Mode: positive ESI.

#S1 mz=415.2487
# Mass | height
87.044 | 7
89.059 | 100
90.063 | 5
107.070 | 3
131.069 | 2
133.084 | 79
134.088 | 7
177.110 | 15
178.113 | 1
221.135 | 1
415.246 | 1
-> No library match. No confident formula. Low-mass fragments fit 89.059 C4H9O2+, 87.044 C4H7O2+. Possible markers: 89.059 (polyethylene glycol unit). Retention time: 3.5 min.

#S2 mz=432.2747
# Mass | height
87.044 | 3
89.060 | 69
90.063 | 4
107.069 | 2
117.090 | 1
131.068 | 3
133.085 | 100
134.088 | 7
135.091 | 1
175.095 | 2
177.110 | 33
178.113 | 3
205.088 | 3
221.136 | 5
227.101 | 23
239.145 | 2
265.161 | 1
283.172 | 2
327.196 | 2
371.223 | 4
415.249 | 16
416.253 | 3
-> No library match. No confident formula. Losses from the precursor: NH3 to 415.249. Low-mass fragments fit 89.060 C4H9O2+. Possible markers: 89.060 (polyethylene glycol unit). Retention time: 3.5 min.

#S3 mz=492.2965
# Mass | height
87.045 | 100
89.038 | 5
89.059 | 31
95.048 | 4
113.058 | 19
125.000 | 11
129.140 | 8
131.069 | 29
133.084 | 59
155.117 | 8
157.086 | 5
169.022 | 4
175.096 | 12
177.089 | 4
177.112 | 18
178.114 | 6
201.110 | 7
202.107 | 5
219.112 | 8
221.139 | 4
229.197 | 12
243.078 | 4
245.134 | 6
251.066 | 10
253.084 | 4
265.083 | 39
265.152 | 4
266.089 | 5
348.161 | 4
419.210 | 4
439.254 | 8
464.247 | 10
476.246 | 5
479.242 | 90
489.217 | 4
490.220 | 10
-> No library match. No confident formula. Low-mass fragments fit 129.140 C7H17N2+, 89.059 C4H9O2+, 87.045 C4H7O2+. Possible markers: 89.059 (polyethylene glycol unit). Retention time: 3.5 min.

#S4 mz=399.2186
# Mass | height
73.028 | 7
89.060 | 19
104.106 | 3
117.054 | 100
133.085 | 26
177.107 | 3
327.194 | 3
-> Tentatively COC(=O)COCCOCCOCCOCCOCCOCCOCCO (C17H34O10, [M+H]+). Class: Carboxylic acids and derivatives. Retention time: 3.5 min.
Assigned peaks: 133.085 C6H13O3+; 117.054 C5H9O3+; 89.060 C4H9O2+; 73.028 C3H5O2+
Candidates for C17H34O10 [M+H]+, with the chance of each: COC(=O)COCCOCCOCCOCCOCCOCCOCCO, p=0.58; O=C(O)CCOCCOCCOCCOCCOCCOCCOCCO, p=0.05; not listed, p=0.37

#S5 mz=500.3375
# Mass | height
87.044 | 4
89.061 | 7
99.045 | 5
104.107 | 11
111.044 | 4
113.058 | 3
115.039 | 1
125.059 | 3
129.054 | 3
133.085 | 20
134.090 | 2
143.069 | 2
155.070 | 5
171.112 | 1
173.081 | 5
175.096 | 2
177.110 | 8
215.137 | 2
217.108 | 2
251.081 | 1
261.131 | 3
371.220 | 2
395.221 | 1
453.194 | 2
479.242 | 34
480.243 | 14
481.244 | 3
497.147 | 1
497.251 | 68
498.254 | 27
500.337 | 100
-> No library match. No confident formula. Low-mass fragments fit 104.107 C5H14NO+, 89.061 C4H9O2+, 87.044 C4H7O2+. Possible markers: 104.107 (choline). Retention time: 3.6 min.

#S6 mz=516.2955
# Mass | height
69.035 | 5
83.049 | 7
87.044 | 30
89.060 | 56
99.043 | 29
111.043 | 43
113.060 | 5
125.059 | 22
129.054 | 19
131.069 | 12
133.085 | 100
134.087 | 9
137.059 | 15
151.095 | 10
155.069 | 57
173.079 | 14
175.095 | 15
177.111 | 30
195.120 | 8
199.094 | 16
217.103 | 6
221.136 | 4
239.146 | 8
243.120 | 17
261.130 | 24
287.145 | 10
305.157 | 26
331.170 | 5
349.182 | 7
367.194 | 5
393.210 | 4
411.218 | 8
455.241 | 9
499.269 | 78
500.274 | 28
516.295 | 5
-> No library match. No confident formula. Losses from the precursor: NH3 to 499.269. Low-mass fragments fit 89.060 C4H9O2+, 87.044 C4H7O2+, 69.035 C4H5O+. Possible markers: 89.060 (polyethylene glycol unit). Retention time: 3.6 min.

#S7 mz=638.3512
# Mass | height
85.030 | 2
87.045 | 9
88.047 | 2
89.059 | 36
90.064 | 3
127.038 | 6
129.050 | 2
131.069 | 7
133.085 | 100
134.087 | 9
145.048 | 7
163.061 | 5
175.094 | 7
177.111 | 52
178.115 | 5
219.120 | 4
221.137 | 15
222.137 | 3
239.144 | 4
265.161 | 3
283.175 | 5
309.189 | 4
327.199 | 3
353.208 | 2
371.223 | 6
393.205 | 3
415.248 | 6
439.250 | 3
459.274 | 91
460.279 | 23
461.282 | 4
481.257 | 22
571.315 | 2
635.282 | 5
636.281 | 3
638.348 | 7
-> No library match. No confident formula. Low-mass fragments fit 89.059 C4H9O2+, 87.045 C4H7O2+. Possible markers: 89.059 (polyethylene glycol unit). Retention time: 3.6 min.

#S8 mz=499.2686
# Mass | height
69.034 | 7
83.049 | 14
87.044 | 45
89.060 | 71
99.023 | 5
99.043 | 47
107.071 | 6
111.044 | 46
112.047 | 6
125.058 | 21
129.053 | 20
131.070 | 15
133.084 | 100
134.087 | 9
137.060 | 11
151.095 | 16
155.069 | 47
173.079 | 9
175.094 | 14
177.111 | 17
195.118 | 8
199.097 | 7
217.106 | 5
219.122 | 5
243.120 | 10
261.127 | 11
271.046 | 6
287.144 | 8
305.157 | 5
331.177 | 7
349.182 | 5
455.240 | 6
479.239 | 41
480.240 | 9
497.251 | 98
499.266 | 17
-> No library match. No confident formula. Low-mass fragments fit 107.071 C4H11O3+, 89.060 C4H9O2+, 87.044 C4H7O2+. Possible markers: 89.060 (polyethylene glycol unit). Retention time: 3.6 min.

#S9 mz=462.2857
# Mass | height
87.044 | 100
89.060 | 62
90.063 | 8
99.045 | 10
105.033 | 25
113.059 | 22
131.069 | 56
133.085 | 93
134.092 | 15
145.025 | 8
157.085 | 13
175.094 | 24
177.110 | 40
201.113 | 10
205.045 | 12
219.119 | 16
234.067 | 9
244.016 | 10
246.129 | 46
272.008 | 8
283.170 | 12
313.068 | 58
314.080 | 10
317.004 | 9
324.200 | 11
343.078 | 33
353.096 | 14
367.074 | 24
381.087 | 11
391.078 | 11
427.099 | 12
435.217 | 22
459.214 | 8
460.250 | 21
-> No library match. No confident formula. Low-mass fragments fit 89.060 C4H9O2+, 87.044 C4H7O2+. Possible markers: 89.060 (polyethylene glycol unit). Retention time: 3.6 min.

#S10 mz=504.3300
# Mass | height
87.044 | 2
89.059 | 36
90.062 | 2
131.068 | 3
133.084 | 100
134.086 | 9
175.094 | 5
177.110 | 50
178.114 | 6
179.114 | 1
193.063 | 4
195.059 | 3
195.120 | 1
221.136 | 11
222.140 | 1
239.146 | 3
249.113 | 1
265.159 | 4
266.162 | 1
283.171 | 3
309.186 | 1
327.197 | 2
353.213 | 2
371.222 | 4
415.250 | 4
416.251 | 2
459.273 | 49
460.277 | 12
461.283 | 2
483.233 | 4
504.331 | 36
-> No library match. No confident formula. Losses from the precursor: C2H7N to 459.273. Low-mass fragments fit 89.059 C4H9O2+. Possible markers: 89.059 (polyethylene glycol unit). Retention time: 3.6 min.

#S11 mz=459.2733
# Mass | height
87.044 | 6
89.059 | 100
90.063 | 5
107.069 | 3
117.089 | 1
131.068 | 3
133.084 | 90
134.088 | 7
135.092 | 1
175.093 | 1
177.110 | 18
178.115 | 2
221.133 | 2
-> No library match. No confident formula. Low-mass fragments fit 89.059 C4H9O2+, 87.044 C4H7O2+. Possible markers: 89.059 (polyethylene glycol unit). Retention time: 3.6 min.

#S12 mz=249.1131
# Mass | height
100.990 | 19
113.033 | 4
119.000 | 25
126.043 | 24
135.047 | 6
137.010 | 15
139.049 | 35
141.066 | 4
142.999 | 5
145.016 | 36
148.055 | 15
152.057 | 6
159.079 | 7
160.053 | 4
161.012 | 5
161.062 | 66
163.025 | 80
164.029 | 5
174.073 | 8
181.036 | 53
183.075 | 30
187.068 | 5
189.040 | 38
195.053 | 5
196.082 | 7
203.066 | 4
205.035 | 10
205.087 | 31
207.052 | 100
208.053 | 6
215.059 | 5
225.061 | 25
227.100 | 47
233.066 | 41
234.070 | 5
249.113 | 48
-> Best ion formula, uncertain: C14H17O4+. This ion alone may not settle the call. Some main peaks are unassigned, so the spectrum may be mixed. Retention time: 3.6 min.

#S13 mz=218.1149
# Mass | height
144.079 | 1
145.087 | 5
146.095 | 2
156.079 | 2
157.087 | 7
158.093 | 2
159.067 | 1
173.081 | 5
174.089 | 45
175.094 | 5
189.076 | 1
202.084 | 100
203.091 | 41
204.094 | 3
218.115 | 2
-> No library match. Ranked ion formulas (unconfirmed): C8H16N3O4+, score 0.16. Retention time: 3.6 min.

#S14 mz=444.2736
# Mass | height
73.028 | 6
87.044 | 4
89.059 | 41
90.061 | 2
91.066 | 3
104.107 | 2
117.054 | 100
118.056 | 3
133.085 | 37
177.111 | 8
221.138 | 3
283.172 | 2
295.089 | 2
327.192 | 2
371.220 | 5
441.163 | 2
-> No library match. No confident formula. Low-mass fragments fit 117.054 C5H9O3+, 89.059 C4H9O2+, 73.028 C3H5O2+. Possible markers: 89.059 (polyethylene glycol unit). Retention time: 3.7 min.

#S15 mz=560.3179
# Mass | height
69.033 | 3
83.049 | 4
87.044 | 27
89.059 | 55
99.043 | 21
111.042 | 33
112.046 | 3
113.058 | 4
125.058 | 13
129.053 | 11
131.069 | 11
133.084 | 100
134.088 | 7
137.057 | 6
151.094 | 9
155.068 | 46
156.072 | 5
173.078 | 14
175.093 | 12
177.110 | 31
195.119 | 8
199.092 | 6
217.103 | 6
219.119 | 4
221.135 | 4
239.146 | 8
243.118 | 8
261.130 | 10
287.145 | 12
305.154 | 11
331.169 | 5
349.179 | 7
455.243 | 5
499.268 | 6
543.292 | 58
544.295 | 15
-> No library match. No confident formula. Losses from the precursor: NH3 to 543.292. Low-mass fragments fit 89.059 C4H9O2+, 87.044 C4H7O2+. Possible markers: 89.059 (polyethylene glycol unit). Retention time: 3.7 min.

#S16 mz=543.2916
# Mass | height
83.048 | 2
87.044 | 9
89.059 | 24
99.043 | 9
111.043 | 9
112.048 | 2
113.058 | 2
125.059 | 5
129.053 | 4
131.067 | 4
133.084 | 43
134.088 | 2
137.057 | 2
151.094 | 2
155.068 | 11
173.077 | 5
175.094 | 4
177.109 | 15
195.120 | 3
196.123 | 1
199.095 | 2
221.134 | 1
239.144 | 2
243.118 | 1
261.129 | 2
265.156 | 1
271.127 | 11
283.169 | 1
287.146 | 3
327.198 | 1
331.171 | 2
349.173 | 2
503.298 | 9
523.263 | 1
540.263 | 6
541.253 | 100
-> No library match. No confident formula. Low-mass fragments fit 89.059 C4H9O2+, 87.044 C4H7O2+. Possible markers: 89.059 (polyethylene glycol unit). Retention time: 3.7 min.

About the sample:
Source given for the study: food metagenome
Acquired on: maXis
Extract: ethanol
Method: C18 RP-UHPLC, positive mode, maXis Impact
Title: GFOP - Food - Plate8 normalLQ
MassIVE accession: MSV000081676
